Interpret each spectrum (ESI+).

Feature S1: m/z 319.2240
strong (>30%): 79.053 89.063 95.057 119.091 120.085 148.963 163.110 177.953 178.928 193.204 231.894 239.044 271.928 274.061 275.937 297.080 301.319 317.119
Fragments with one fitting formula: 79.053 C6H7+. RT 10.0 min.

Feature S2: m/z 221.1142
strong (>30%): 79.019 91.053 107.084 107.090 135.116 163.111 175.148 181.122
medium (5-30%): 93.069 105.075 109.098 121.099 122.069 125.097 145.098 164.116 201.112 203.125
Fragments with one fitting formula: 135.116 C10H15+, 125.097 C8H13O+, 93.069 C7H9+. RT 8.0 min.

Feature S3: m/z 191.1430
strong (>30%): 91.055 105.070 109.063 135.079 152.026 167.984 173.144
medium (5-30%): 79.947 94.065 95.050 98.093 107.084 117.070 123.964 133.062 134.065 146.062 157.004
Tentative composition C13H19O+. Some main peaks are unassigned, so the spectrum may be mixed. RT 7.6 min.

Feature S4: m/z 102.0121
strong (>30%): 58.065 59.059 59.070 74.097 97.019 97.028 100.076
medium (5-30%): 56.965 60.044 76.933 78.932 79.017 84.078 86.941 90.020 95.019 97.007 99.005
No annotation. RT 8.4 min.

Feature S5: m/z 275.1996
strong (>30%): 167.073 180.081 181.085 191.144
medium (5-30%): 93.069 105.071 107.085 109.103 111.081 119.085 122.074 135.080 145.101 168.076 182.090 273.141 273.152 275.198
Tentative composition C18H27O2+. Some main peaks are unassigned, so the spectrum may be mixed. RT 9.8 min.

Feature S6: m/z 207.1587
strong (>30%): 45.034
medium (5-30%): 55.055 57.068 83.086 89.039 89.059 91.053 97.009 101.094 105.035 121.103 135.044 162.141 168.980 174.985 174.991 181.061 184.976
Ion C10H23O4+, likely [M+H]+ of C10H22O4; structure open. RT 6.6 min.

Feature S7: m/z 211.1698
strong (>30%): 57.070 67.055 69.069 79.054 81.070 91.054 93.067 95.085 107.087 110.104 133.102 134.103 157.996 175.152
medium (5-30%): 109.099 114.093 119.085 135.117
Tentative composition C13H23O2+. RT 8.2 min.

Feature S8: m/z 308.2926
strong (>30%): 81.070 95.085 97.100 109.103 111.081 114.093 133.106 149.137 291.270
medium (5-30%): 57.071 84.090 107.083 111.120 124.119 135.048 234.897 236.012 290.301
Ion formula C20H38NO+; adduct and structure open. This scan alone may not settle the call. Some main peaks are unassigned, so the spectrum may be mixed. RT 9.8 min.

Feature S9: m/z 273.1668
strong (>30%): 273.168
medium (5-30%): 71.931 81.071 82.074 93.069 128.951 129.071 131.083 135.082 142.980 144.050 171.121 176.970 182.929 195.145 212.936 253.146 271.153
Fragments with one fitting formula: 93.069 C7H9+. RT 6.1 min.

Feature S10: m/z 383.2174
strong (>30%): 203.104 [C11H16NaO2+]
medium (5-30%): 204.107 204.118 221.113
weak (<5%): 204.981 244.137 285.066 370.206 381.151
[2M+Na]+ of C11H16O2, probably Dihydroactinidiolide, CC1(C)CCCC2(C)OC(=O)C=C12. Another ion of the same compound would help confirm this. RT 8.1 min.

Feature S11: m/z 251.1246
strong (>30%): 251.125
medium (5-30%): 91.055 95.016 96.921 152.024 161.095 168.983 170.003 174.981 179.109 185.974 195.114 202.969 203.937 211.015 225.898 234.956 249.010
Tentative composition C12H20NaO4+. This scan alone may not settle the call. RT 7.8 min.

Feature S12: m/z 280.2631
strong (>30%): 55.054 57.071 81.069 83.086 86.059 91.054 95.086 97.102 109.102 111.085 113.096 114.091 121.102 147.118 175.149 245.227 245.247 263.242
Tentatively the lipid FA 18:2 amide (C18H33NO, [M+H]+). RT 9.3 min.

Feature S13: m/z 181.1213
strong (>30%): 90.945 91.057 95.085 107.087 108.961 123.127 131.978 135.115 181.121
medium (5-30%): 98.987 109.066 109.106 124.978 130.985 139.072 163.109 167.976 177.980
Ion formula C11H17O2+; adduct and structure open. Some main peaks are unassigned, so the spectrum may be mixed. RT 8.8 min.

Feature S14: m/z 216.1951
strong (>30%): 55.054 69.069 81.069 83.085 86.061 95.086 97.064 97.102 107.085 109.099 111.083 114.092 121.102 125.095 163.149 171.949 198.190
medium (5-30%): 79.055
Ion formula C12H26NO2+; adduct and structure open. RT 7.5 min.

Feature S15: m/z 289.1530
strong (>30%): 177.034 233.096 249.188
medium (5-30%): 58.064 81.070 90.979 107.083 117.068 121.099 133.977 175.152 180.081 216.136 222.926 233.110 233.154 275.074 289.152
Fragments with one fitting formula: 81.070 C6H9+. RT 9.3 min.

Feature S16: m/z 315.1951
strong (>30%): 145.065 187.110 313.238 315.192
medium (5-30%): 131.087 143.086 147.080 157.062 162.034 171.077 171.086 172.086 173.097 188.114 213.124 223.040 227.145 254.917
Ion formula C20H27O3+; adduct and structure open. RT 9.5 min.

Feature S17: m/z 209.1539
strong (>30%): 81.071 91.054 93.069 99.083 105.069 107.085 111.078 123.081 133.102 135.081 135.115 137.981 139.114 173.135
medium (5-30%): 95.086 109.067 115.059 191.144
Ion formula C13H21O2+; adduct and structure open. RT 7.6 min.

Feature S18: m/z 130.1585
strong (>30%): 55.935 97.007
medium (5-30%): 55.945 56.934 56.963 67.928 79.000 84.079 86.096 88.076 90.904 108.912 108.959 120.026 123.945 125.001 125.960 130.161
Tentative composition C8H20N+. Some main peaks are unassigned, so the spectrum may be mixed. RT 1.9 min.

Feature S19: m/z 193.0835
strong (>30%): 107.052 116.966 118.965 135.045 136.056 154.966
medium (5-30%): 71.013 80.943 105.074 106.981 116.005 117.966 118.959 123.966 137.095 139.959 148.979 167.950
Tentative composition C9H14NaO3+. Another ion of the same compound would help confirm this. Some main peaks are unassigned, so the spectrum may be mixed. RT 5.6 min.

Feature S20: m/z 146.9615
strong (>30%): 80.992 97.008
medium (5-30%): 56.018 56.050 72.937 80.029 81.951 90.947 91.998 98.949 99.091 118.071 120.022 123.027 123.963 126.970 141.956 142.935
No confident match or formula. RT 5.3 min.

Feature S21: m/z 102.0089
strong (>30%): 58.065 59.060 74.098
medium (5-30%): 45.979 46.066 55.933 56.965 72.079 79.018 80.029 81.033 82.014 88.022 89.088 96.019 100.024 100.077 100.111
Fragments with one fitting formula: 79.018 C5H3O+. RT 9.4 min.

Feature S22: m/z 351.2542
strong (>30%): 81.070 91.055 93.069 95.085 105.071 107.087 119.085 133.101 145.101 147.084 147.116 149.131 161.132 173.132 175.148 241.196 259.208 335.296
Fragments with one fitting formula: 173.132 C13H17+, 161.132 C12H17+, 147.116 C11H15+, 145.101 C11H13+, 133.101 C10H13+, 119.085 C9H11+, 105.071 C8H9+, 95.085 C7H11+, 93.069 C7H9+, 91.055 C7H7+, 81.070 C6H9+. Commonly read as 91.055 (benzyl or tropylium), though other structures fit. RT 9.2 min.

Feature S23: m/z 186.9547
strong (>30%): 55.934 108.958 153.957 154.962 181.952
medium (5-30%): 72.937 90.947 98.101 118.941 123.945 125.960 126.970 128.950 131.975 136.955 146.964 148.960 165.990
Likely inorganic or metal-containing ion. RT 2.3 min.

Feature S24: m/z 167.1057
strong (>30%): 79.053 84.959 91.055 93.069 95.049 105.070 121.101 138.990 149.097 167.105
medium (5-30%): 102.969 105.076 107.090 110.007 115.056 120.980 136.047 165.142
Precursor loses CH2O2 to 121.101. Fragments with one fitting formula: 149.097 C10H13O+, 121.101 C9H13+, 105.070 C8H9+, 93.069 C7H9+, 79.053 C6H7+. RT 7.9 min.

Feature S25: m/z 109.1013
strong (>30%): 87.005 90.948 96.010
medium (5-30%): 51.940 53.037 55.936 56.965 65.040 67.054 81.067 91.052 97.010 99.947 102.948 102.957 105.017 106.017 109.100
Tentative composition C8H13+. Possibly formed in the source. Some main peaks are unassigned, so the spectrum may be mixed. RT 6.6 min.

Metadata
Species: Dictyotales
Mass spectrometer: UHPLC-ESI-MS qTof
Preparation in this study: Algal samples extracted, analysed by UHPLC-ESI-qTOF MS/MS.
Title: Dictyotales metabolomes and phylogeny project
